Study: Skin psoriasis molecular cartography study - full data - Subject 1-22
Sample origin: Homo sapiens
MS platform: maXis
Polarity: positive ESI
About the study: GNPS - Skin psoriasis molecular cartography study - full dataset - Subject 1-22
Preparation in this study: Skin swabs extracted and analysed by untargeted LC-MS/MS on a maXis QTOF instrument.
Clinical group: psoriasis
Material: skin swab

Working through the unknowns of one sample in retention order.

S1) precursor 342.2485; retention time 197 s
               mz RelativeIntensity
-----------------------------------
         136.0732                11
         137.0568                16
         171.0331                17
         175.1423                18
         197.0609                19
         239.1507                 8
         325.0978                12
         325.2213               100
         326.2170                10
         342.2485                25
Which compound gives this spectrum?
Mass differences fit NH3 to 325.2213. No confident formula. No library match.

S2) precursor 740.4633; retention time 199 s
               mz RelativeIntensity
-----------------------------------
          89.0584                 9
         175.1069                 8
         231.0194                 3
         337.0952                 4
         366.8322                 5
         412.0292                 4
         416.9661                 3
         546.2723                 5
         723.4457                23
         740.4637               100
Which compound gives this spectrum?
Best ion formula, uncertain: C32H70NO17+. A better scan would help confirm this.

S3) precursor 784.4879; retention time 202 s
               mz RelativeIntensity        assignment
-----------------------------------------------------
          89.0606                55         C4H9O2+
         175.0964                33        C8H15O4+
         221.1428                22     C13H19NO2+•
         232.0753                22       C16H10NO+
         283.1754                29       C12H27O7+
         391.2052                21        C29H27O+
         468.5670                43
         489.9156                24
         768.4562                32 C33H70NO18+ (CH4 lost)
         784.4860               100 C34H74NO18+ precursor
Annotation?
Best ion formula, uncertain: C34H74NO18+. Confidence 0.71.

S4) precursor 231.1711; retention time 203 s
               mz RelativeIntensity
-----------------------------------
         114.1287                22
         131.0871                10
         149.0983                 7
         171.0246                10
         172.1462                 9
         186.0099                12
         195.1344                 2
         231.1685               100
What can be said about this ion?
Best ion formula, uncertain: C11H23N2O3+. A better scan would help confirm this.

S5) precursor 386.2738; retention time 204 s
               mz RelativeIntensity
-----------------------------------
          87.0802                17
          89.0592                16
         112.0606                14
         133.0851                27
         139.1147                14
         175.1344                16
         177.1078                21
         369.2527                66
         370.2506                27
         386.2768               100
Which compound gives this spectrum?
Best ion formula, uncertain: C17H40NO8+. This ion alone may not settle the call.

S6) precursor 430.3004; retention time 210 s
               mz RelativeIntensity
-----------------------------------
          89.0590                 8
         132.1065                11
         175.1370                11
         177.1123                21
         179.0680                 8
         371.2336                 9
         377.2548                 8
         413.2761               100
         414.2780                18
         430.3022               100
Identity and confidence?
Mass differences fit NH3 to 413.2761. Low-mass fragments fit 89.0590 C4H9O2+. No confident formula. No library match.

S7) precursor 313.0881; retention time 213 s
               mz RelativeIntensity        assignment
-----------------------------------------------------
         143.1111                13
         174.8922                11
         179.0408                12
         217.1711                14
         225.0744               100
         226.0758                13
         267.0464                17 C10H12NaO7+ (C2H6O lost)
         271.0808                14
         307.0704                10
         313.0886                96 C12H18NaO8+ precursor
What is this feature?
Best ion formula, uncertain: C12H18NaO8+. A better scan would help confirm this. Confidence 0.78.

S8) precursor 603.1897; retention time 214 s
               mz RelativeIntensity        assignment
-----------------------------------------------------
         179.0326                 2
         225.0726                55      C9H14NaO5+
         226.0754                 7
         253.0652                 4
         271.0789                10     C10H16NaO7+
         313.0900               100
         314.0917                16
         315.0971                 4
Annotation?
Best ion formula, uncertain: C24H36NaO16+. Confidence 0.84.

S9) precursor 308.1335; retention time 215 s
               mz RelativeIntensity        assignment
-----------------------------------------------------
         129.0165                 6
         157.0507               100         C7H9O4+
         158.0501                 7
         185.0442                 6
         203.0909                87        C9H15O5+
         204.0976                12
         213.0852                 4
         245.0628                 8
         249.0926                 5
         273.0927                 7
Best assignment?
Best ion formula, uncertain: C12H22NO8+. A better scan would help confirm this. Confidence 0.70.
Candidates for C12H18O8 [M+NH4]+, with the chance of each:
- 3-acetyloxy-5-ethoxy-3-ethoxycarbonyl-5-oxopentanoic acid, CCOC(=O)CC(CC(=O)O)(OC(C)=O)C(=O)OCC, p=0.25
- CCOC(=O)CC(O)(CC(=O)OC(C)=O)C(=O)OCC, p=0.06
- trimethyl 2-propanoyloxypropane-1,2,3-tricarboxylate, CCC(=O)OC(CC(=O)OC)(CC(=O)OC)C(=O)OC, p=0.03
- none of these, p=0.66

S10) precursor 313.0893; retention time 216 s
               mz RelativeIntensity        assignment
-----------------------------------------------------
          85.1008                 6          C6H13+
         179.0345                16         C9H7O4+
         180.0314                 5
         181.0812                 6
         211.0763                14
         225.0729               100 C9H14NaO5+ (C3H4O3 lost)
         226.0770                14
         253.0676                11 C10H14NaO6+ (C2H4O2 lost)
         279.1401                 9
         313.0890                76 C12H18NaO8+ precursor
Which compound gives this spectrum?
Best ion formula, uncertain: C12H18NaO8+. A better scan would help confirm this. Confidence 0.78.

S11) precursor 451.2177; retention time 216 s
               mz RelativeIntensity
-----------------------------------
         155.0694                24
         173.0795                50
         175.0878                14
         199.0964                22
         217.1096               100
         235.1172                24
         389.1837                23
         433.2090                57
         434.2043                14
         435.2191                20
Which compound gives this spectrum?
Best ion formula, uncertain: C20H35O11+.

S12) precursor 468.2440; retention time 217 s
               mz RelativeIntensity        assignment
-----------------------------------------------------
         155.0659                24
         173.0807                82        C8H13O4+
         217.1063                71       C10H17O5+
         235.1179                47       C10H19O6+
         261.1379                18
         323.1680                27       C14H27O8+
         389.1847                22
         433.2077               100 C20H33O10+ (H2O + NH3 lost)
         434.2185                16
         451.2131                52
What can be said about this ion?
C20H38NO11+; most likely C20H34O11 as [M+NH4]+. No structure assigned. Class: Carboxylic acids and derivatives. A better scan would help confirm this. Confidence 0.93.

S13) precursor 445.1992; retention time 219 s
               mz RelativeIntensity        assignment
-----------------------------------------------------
         137.0579               100
         163.0795                30
         177.0936                62
         179.0706                95       C10H11O3+
         180.0755                16
         303.1507                 8      C20H19N2O+
         355.1551                67 C21H23O5+ (C2H6N2O2 lost)
         356.1523                18    C23H20N2O2+•
         373.1631                75 C21H25O6+ (C2H4N2O lost)
         374.1716                23      C21H26O6+•
What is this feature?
Best ion formula, uncertain: C23H29N2O7+. A better scan would help confirm this. Confidence 0.68.

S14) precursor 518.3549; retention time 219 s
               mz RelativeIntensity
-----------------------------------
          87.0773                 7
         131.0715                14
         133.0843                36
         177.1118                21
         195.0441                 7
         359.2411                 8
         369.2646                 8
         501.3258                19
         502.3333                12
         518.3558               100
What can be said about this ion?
Best ion formula, uncertain: C23H52NO11+.

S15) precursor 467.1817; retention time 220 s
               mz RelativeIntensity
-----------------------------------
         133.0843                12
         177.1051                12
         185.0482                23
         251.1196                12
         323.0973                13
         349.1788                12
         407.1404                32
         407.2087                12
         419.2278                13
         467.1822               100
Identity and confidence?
Best ion formula, uncertain: C23H28N2NaO7+. This ion alone may not settle the call.

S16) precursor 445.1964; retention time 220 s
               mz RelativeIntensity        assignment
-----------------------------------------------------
         133.0859                10        C6H13O3+
         137.0594               100         C8H9O2+
         177.0907                36       C11H13O2+
         179.0686                46
         180.0737                25
         355.1506                38 C16H23N2O7+ (C7H6 lost)
         356.1571                20    C16H24N2O7+•
         367.1451                32
         373.1631                33 C21H25O6+ (C2H4N2O lost)
         374.1656                 9
Which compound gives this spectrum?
Best ion formula, uncertain: C23H29N2O7+. Confidence 0.53.

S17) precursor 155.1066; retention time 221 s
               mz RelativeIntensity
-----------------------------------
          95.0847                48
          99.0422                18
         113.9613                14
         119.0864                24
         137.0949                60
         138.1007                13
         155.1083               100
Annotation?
Mass differences fit 2 H2O to 119.0864, C2H4O2 to 95.0847. No confident formula. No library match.

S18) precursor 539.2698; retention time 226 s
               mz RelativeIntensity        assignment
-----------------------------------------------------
         155.0750                34
         173.0821                28        C8H13O4+
         200.1002                13
         217.1092               100
         261.1324                40       C12H21O6+
         323.1725                34       C14H27O8+
         433.2099                73      C20H33O10+
         434.2072                32
         477.2329                18 C22H37O11+ (C2H6O2 lost)
         495.0962                14
Annotation?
C24H43O13+; most likely C24H42O13 as [M+H]+. No structure assigned. A better scan would help confirm this. Confidence 0.90.
Candidates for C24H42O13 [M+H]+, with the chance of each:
- O=C(CCCCC(=O)OCCOCCOC(=O)CCCCC(=O)OCCOCCO)OCCOCCO (in silico), p=0.11
- none of these, p=0.89

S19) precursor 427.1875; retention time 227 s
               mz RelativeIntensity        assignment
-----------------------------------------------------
         113.0724                28
         137.0607               100         C8H9O2+
         138.0630                13
         179.0677                 8      C5H11N2O5+
         248.1254                 8
         249.1236                83     C13H17N2O3+
         291.1325                50     C15H19N2O4+
         292.1388                11
         384.1771                12
         427.1852                81 C23H27N2O6+ precursor
What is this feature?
Best ion formula, uncertain: C23H27N2O6+. Confidence 0.54.

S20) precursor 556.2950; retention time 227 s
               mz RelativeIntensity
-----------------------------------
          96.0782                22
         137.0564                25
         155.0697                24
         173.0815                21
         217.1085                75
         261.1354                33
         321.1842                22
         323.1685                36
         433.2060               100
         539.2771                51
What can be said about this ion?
Composition C24H46NO13+; not identified further. A better scan would help confirm this.

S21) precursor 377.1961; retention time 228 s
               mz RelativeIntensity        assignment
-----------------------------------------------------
         117.0919                30        C6H13O2+
         137.0609               100         C8H9O2+
         157.0514                27
         163.0762                50       C10H11O2+
         177.0903                25       C11H13O2+
         185.0965                10        C13H13O+
         217.1197                42
         245.0647                11
         291.1421                11
         341.1759                56 C21H25O4+ (2 H2O lost)
What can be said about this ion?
Tentatively Octahydrocurcumin, COc1cc(CCC(O)CC(O)CCc2ccc(O)c(OC)c2)ccc1O (C21H28O6, [M+H]+). Confidence 0.64.
Candidates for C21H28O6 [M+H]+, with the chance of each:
- Octahydrocurcumin, COc1cc(CCC(O)CC(O)CCc2ccc(O)c(OC)c2)ccc1O, p=0.64
- none of these, p=0.36

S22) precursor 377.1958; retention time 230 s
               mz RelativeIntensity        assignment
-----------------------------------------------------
         117.0922                17        C6H13O2+
         135.1006                22        C6H15O3+
         137.0600               100         C8H9O2+
         151.0732                11
         157.0505                20         C7H9O4+
         163.0731                42
         177.0921                22       C11H13O2+
         217.1234                45       C14H17O2+
         291.1391                24 C20H19O2+ (CH10O4 lost)
         341.1723                57 C21H25O4+ (2 H2O lost)
Identity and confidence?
C21H29O6+; most likely C21H28O6 as [M+H]+. No structure assigned. A better scan would help confirm this. Confidence 0.77.
Candidates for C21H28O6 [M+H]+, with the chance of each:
- Octahydrocurcumin, COc1cc(CCC(O)CC(O)CCc2ccc(O)c(OC)c2)ccc1O, p=0.13
- COc1cc(CCC(O)CC(O)CCc2ccc(O)c(CO)c2)ccc1O, p=0.05
- none of these, p=0.82

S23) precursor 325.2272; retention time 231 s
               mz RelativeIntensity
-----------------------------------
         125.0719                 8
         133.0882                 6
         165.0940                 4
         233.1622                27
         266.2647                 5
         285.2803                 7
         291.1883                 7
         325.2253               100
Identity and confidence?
Best ion formula, uncertain: C21H29N2O+.

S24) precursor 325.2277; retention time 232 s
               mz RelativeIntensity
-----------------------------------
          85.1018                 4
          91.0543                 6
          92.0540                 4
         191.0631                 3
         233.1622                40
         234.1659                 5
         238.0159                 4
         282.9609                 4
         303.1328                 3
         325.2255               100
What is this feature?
Composition C21H29N2O+; not identified further. A better scan would help confirm this.

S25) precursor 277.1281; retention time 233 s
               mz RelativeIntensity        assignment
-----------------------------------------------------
         115.0369                 7
         133.0499                19         C5H9O4+
         139.0072                11
         150.9794                 7
         157.0493               100         C7H9O4+
         158.0531                 8
         184.9848                 8
         203.0912                62 C9H15O5+ (C3H6O2 lost)
         213.0789                15
         218.0672                 7
Best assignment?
Tentatively Triethyl citrate, CCOC(=O)CC(O)(CC(=O)OCC)C(=O)OCC (C12H20O7, [M+H]+). A better scan would help confirm this. Confidence 0.66.
Candidates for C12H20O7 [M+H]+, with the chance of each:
- Triethyl citrate, CCOC(=O)CC(O)(CC(=O)OCC)C(=O)OCC, p=0.66
- none of these, p=0.34

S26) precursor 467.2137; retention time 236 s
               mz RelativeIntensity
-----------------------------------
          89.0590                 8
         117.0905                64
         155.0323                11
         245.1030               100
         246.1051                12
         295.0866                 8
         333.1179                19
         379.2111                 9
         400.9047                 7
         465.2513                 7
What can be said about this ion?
Low-mass fragments fit 89.0590 C4H9O2+. No confident formula. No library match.

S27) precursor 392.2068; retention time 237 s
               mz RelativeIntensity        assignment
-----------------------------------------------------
         137.0590                61         C8H9O2+
         163.0744                43       C10H11O2+
         177.0905               100       C11H13O2+
         178.0956                 8
         179.0723                12        C13H9N+•
         207.1016                16       C12H15O3+
         232.9870                 8
         339.1781                 9 C18H27O6+ (C3H3N lost)
         357.1747                29
         358.1804                 9
Annotation?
Tentatively Hexahydrocurcumin, COc1cc(CCC(=O)CC(O)CCc2ccc(O)c(OC)c2)ccc1O (C21H26O6, [M+NH4]+). Confidence 0.56.
Candidates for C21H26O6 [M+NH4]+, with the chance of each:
- Hexahydrocurcumin, COc1cc(CCC(=O)CC(O)CCc2ccc(O)c(OC)c2)ccc1O, p=0.56
- 5-hydroxy-1,7-bis(3-hydroxy-4-methoxyphenyl)heptan-3-one, COc1ccc(CCC(=O)CC(O)CCc2ccc(OC)c(O)c2)cc1O, p=0.11
- COc1cc(CCC(=O)CC(O)CCc2ccc(O)c(CO)c2)ccc1O, p=0.08
- COc1ccc(CCC(O)CC(=O)CCc2ccc(O)c(OC)c2)cc1O (in silico), p=0.03
- none of these, p=0.22

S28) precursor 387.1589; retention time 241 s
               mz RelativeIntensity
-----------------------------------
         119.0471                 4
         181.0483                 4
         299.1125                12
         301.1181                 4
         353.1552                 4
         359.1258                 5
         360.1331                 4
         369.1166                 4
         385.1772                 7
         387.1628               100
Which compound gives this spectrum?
Best ion formula, uncertain: C16H28NaO9+. A better scan would help confirm this.

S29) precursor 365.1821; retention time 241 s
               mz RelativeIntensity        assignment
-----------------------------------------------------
         117.0911                54        C6H13O2+
         135.1012                28        C6H15O3+
         139.0049                 8
         157.0488               100         C7H9O4+
         203.0922                59        C9H15O5+
         231.0840                 7
         245.1026                 9       C11H17O6+
         257.1005                 7
         275.1157                12
         291.1448                30 C13H23O7+ (C3H6O2 lost)
What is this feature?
C16H29O9+; most likely C16H28O9 as [M+H]+. No structure assigned. Confidence 0.90.
Candidates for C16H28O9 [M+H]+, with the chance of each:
- CCOCCOCCOC(=O)CC(O)(CC(=O)OCC)C(=O)OCC (in silico), p=0.19
- none of these, p=0.81

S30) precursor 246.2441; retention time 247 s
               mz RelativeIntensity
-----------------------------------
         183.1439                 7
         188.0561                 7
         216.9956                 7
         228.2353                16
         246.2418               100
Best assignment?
Composition C14H32NO2+; not identified further. A better scan would help confirm this.

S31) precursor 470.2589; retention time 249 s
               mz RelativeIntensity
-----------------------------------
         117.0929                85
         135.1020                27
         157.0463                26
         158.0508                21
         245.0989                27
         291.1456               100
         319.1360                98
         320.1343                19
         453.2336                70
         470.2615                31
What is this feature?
Mass differences fit NH3 to 453.2336. Low-mass fragments fit 135.1020 C6H15O3+. No confident formula. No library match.

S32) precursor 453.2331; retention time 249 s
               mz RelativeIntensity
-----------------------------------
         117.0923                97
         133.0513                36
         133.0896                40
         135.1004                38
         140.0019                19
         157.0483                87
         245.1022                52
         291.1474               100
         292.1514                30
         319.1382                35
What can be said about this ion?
Low-mass fragments fit 135.1004 C6H15O3+, 117.0923 C6H13O2+. No confident formula. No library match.

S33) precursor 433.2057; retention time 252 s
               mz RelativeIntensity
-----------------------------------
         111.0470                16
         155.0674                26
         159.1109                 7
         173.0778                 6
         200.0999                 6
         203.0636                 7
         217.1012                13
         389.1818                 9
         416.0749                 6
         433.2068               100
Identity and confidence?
Composition C20H33O10+; not identified further. A better scan would help confirm this.

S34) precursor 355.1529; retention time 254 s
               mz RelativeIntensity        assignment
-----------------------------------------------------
         137.0594               100         C8H9O2+
         138.0631                 9
         163.0763                16       C10H11O2+
         177.0901                57       C11H13O2+
         178.0988                 4
         179.0709                32       C10H11O3+
         180.0763                 6
         212.1328                 2
         219.1022                 5       C13H15O3+
         355.1557                38 C21H23O5+ precursor
What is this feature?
Tentatively Tetrahydrocurcumin, COc1cc(CCC(=O)CC(=O)CCc2ccc(O)c(OC)c2)ccc1O (C21H24O6, [M+H-H2O]+). Confidence 0.64.
Candidates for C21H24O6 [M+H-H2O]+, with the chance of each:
- Tetrahydrocurcumin, COc1cc(CCC(=O)CC(=O)CCc2ccc(O)c(OC)c2)ccc1O, p=0.64
- 1,7-bis(3-hydroxy-4-methoxyphenyl)heptane-3,5-dione, COc1ccc(CCC(=O)CC(=O)CCc2ccc(OC)c(O)c2)cc1O, p=0.11
- COc1ccc(CCC(=O)CC(=O)CCc2ccc(O)c(OC)c2)cc1O, p=0.11
- COc1cc(CCC(=O)CC(=O)CCc2ccc(O)c(CO)c2)ccc1O, p=0.04
- none of these, p=0.10
